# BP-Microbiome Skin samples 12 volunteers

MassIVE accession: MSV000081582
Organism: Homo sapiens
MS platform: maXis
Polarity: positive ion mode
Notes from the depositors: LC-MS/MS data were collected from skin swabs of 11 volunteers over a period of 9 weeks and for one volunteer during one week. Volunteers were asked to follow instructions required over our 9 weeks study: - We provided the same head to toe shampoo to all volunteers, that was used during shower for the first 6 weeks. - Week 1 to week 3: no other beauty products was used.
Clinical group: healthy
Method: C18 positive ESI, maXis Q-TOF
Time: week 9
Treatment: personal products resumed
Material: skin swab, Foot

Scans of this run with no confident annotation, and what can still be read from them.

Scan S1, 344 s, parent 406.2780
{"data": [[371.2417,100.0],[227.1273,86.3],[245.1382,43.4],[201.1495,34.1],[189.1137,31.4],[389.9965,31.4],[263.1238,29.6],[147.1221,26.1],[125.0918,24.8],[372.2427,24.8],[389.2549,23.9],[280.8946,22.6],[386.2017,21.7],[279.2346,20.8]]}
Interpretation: Composition C20H40NO7+; not identified further. A better scan would help confirm this. Much of the strong signal is not assigned to this ion.

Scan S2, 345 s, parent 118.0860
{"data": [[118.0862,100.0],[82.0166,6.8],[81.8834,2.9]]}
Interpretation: Ion formula probably C5H12NO2+. A better scan would help confirm this.

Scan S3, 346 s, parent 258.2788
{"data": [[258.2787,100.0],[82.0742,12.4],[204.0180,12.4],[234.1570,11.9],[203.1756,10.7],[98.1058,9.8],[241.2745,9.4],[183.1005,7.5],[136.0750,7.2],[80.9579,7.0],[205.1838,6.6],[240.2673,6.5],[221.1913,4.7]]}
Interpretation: Ion formula probably C16H36NO+. A better scan would help confirm this.

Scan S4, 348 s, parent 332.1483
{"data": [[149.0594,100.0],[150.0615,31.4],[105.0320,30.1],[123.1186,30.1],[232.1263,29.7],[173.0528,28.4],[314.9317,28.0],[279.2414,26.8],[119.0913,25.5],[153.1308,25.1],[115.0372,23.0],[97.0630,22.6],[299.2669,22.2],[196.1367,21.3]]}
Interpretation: Ion formula probably C18H22NO5+. Much of the strong signal is not assigned to this ion.

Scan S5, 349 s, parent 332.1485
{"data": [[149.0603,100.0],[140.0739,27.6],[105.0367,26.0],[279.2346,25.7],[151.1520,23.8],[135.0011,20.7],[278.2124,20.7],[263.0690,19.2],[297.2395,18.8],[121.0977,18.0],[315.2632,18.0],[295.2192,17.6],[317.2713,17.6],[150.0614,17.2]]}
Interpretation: Ion formula probably C18H22NO5+. A better scan would help confirm this. Much of the strong signal is not assigned to this ion.

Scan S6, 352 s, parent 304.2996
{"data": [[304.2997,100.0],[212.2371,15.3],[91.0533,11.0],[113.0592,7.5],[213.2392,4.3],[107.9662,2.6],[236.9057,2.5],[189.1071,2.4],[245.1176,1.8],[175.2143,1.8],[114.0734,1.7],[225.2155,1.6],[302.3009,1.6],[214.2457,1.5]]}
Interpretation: Composition C21H38N+; not identified further.

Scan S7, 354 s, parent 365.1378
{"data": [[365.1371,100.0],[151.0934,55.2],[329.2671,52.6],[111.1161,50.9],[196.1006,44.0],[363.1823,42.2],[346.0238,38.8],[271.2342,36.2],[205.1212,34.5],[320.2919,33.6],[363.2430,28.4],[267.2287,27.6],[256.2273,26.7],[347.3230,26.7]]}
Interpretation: Ion formula probably C20H22NaO5+. Another ion of the same compound would help confirm this. Much of the strong signal is not assigned to this ion.

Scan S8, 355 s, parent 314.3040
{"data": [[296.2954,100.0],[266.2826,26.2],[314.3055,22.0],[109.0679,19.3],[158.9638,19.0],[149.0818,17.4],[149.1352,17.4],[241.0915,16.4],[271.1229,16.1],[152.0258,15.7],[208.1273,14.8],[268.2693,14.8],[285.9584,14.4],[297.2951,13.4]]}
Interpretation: Composition C19H40NO2+; not identified further. A better scan would help confirm this. Much of the strong signal is not assigned to this ion.

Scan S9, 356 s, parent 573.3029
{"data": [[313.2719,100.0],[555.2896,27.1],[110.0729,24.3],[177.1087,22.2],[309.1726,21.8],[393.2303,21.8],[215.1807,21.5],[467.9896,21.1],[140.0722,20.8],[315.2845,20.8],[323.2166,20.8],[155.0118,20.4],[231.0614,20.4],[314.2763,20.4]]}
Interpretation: Precursor loses H2O to 555.2896.

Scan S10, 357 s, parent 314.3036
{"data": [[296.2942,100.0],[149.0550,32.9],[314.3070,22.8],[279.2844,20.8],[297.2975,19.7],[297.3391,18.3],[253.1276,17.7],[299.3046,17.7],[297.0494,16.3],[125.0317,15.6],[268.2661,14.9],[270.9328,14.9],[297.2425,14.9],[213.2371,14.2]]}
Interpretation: Composition C19H40NO2+; not identified further. A better scan would help confirm this. Much of the strong signal is not assigned to this ion.

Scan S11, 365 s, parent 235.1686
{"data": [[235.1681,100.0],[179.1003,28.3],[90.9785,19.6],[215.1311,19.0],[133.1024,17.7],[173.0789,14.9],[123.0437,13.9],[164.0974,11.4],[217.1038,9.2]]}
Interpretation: Ion formula probably C15H23O2+. A better scan would help confirm this.

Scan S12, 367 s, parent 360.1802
{"data": [[163.0753,100.0,"C10H11O2+"],[105.0334,30.7,"C7H5O+"],[164.0784,10.4],[75.9734,3.4],[165.0829,2.9],[91.0544,2.5],[147.0547,2.5],[229.1556,2.5],[191.0145,2.1],[279.2414,2.0],[207.1389,1.9],[247.2417,1.9],[106.0363,1.7],[165.8438,1.6]]}
Interpretation: [M+NH4]+ of C20H22O5; best candidate, uncertain: Di(propylene glycol) dibenzoate, CC(COCC(C)OC(=O)c1ccccc1)OC(=O)c1ccccc1. Estimated probability 0.62.
Candidates for C20H22O5 [M+NH4]+, with the chance of each: 62% Di(propylene glycol) dibenzoate, CC(COCC(C)OC(=O)c1ccccc1)OC(=O)c1ccccc1 | 14% 2-(2-benzoyloxypropoxy)propyl benzoate, CC(COC(=O)c1ccccc1)OCC(C)OC(=O)c1ccccc1 | 6% 2-(1-benzoyloxypropan-2-yloxy)propyl benzoate, CC(COC(=O)c1ccccc1)OC(C)COC(=O)c1ccccc1 | 4% 3-(3-benzoyloxypropoxy)propyl benzoate, O=C(OCCCOCCCOC(=O)c1ccccc1)c1ccccc1 | 14% other

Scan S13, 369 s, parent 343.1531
{"data": [[163.0747,100.0,"C10H11O2+"],[105.0325,23.8,"C7H5O+"],[164.0789,12.0],[296.2871,7.2],[261.1057,6.2],[292.9385,4.7],[106.0435,4.6],[111.0720,4.6],[164.8596,4.4],[183.1030,3.8],[258.1429,3.8],[112.1472,3.7],[165.0822,3.6],[343.1561,3.5,"C20H23O5+ precursor"]]}
Interpretation: [M+H]+ of C20H22O5; best candidate, uncertain: Di(propylene glycol) dibenzoate, CC(COCC(C)OC(=O)c1ccccc1)OC(=O)c1ccccc1. A better scan would help confirm this. Estimated probability 0.53.
Candidates for C20H22O5 [M+H]+, with the chance of each: 53% Di(propylene glycol) dibenzoate, CC(COCC(C)OC(=O)c1ccccc1)OC(=O)c1ccccc1 | 9% 3-(3-benzoyloxypropoxy)propyl benzoate, O=C(OCCCOCCCOC(=O)c1ccccc1)c1ccccc1 | 7% 2-(2-benzoyloxypropoxy)propyl benzoate, CC(COC(=O)c1ccccc1)OCC(C)OC(=O)c1ccccc1 | 3% 3-(2-benzoyloxypropoxy)propyl benzoate, CC(COCCCOC(=O)c1ccccc1)OC(=O)c1ccccc1 | 28% other

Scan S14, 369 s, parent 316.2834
{"data": [[106.0862,100.0,"C4H12NO2+"],[316.2834,97.0,"C18H38NO3+ precursor"],[88.0754,35.6,"C4H10NO+"],[255.2298,33.1,"C16H31O2+ (loss of C2H7NO)"],[279.2345,15.5],[109.0989,13.5],[298.2748,12.9,"C18H36NO2+ (loss of H2O)"],[236.9850,12.7],[89.0772,12.2],[137.0599,12.0],[165.0894,11.8],[280.2952,11.8],[219.1146,11.6],[149.0547,10.5]]}
Interpretation: [M+H]+ of C18H37NO3; a weak lead is N,N-bis(2-hydroxyethyl)tetradecanamide, CCCCCCCCCCCCCC(=O)N(CCO)CCO or something close to it. Likely class: Fatty Acyls. Estimated probability 0.69.
Candidates for C18H37NO3 [M+H]+, with the chance of each: 69% N,N-bis(2-hydroxyethyl)tetradecanamide, CCCCCCCCCCCCCC(=O)N(CCO)CCO | 31% other

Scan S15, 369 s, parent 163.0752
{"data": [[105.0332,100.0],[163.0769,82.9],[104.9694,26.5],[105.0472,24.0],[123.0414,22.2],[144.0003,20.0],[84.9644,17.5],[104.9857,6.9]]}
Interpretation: Formula candidates: C10H11O2+ 0.10.

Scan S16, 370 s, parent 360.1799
{"data": [[163.0760,100.0,"C10H11O2+"],[105.0343,27.1,"C7H5O+"],[164.0779,23.3],[135.0820,5.2],[91.0557,4.3],[106.0396,4.3],[113.0945,3.9],[170.0688,3.7],[165.0769,3.5],[94.0704,3.4],[165.1303,3.4],[315.1257,3.4],[269.2341,3.3],[196.0420,3.3]]}
Interpretation: Ion formula probably C20H26NO5+. A better scan would help confirm this. Estimated probability 0.88.

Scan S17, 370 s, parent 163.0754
{"data": [[105.0334,100.0,"C7H5O+ (loss of C3H6O)"],[163.0759,70.1,"C10H11O2+ precursor"],[84.9608,28.9],[134.0834,27.8],[146.0343,24.2]]}
Interpretation: Ion formula probably C10H11O2+. Possibly formed in the source. Estimated probability 0.90.

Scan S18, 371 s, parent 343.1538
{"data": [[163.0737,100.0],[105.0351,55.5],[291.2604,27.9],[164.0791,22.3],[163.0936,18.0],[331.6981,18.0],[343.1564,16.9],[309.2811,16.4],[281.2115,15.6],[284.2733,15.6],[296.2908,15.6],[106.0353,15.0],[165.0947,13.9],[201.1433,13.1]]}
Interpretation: [M+H]+ of C20H22O5; a weak lead is Di(propylene glycol) dibenzoate, CC(COCC(C)OC(=O)c1ccccc1)OC(=O)c1ccccc1 or something close to it. Much of the strong signal is not assigned to this ion.

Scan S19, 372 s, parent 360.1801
{"data": [[163.0755,100.0,"C10H11O2+"],[164.0796,23.0],[105.0324,21.7,"C7H5O+"],[99.0792,11.6,"C6H11O+"],[202.1539,10.6],[312.1194,10.0],[162.9408,9.6],[344.2104,9.5],[164.1102,9.3],[316.2879,9.2],[342.1629,9.0],[128.1114,8.7],[360.1842,8.5,"C20H26NO5+ precursor"],[163.1490,8.2,"C12H19+"]]}
Interpretation: Ion formula probably C20H26NO5+. Estimated probability 0.54.

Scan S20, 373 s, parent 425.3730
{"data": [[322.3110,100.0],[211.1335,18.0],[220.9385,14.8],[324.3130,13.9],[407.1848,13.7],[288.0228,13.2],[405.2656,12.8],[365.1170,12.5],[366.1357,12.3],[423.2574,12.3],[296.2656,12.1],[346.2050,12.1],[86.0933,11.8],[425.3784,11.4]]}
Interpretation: Ion formula probably C25H49N2O3+. Much of the strong signal is not assigned to this ion.

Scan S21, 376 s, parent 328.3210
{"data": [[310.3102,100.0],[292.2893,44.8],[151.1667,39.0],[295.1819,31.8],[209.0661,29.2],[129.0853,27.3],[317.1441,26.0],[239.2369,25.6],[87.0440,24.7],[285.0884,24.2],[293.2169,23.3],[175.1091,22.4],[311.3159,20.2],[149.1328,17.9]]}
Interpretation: Composition C20H42NO2+; not identified further. Much of the strong signal is not assigned to this ion.

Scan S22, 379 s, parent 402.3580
{"data": [[283.2636,100.0,"C18H35O2+"],[402.3588,53.0,"C23H48NO4+ precursor"],[284.2648,17.8],[285.2677,5.9],[200.1270,3.2],[399.0945,3.1],[284.0088,2.7],[370.1713,2.6],[359.2268,2.6],[163.0749,2.4],[281.9822,2.4],[129.9246,2.3],[150.1396,2.3],[133.0979,1.9]]}
Interpretation: [M]+ of C23H48NO4; a weak lead is 2-hexadecanoyloxyethyl-bis(2-hydroxyethyl)-methylazanium, CCCCCCCCCCCCCCCC(=O)OCC[N+](C)(CCO)CCO or something close to it. A better scan would help confirm this. Estimated probability 0.64.
Candidates, with the chance of each: 64% 2-hexadecanoyloxyethyl-bis(2-hydroxyethyl)-methylazanium, CCCCCCCCCCCCCCCC(=O)OCC[N+](C)(CCO)CCO as [M]+ | 5% 2-[2-[2-(methylamino)ethoxy]ethoxy]ethyl hexadecanoate, CCCCCCCCCCCCCCCC(=O)OCCOCCOCCNC as [M+H]+ | 31% other

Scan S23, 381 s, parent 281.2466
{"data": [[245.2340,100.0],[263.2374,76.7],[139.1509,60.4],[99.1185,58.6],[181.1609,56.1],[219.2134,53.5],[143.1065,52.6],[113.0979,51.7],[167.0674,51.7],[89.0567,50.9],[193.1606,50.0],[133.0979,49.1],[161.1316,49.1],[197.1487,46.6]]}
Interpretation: Ion formula probably C18H33O2+. Much of the strong signal is not assigned to this ion.

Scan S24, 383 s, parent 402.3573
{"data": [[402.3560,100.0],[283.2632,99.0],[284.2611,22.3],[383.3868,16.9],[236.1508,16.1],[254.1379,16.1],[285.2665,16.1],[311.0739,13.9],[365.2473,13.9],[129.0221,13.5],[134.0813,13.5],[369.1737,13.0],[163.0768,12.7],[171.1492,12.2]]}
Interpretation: Composition C23H48NO4+; not identified further. A better scan would help confirm this.

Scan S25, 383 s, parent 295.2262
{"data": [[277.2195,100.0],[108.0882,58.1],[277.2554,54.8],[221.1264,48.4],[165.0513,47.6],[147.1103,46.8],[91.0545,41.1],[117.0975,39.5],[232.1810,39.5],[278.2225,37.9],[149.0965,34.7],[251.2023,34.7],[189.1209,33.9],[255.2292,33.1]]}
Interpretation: Composition C18H31O3+; not identified further. A better scan would help confirm this. Much of the strong signal is not assigned to this ion.

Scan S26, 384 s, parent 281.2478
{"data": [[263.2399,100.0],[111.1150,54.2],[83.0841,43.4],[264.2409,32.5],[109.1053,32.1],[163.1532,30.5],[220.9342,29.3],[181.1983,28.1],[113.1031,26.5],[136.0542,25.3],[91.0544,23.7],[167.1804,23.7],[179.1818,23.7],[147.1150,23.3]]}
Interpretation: Composition C18H33O2+; not identified further. Much of the strong signal is not assigned to this ion.

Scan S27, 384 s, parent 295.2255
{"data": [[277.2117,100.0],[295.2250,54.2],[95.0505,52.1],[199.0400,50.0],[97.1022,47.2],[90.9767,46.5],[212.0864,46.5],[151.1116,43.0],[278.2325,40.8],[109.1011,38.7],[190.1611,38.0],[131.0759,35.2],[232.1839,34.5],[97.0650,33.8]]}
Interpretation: Ion formula probably C18H31O3+. Much of the strong signal is not assigned to this ion.

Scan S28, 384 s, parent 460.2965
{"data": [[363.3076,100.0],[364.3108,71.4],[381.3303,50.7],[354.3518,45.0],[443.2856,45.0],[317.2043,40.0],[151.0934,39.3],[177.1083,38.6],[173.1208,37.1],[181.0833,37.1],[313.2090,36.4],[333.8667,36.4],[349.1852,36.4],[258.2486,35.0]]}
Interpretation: Ion formula probably C20H46NO8S+. A better scan would help confirm this. Much of the strong signal is not assigned to this ion.

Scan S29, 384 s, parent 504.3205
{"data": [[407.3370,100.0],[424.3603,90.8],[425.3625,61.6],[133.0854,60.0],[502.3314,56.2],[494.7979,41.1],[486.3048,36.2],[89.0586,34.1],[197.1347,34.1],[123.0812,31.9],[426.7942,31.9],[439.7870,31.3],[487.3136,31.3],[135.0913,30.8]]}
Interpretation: Ion formula probably C22H50NO9S+. A better scan would help confirm this.
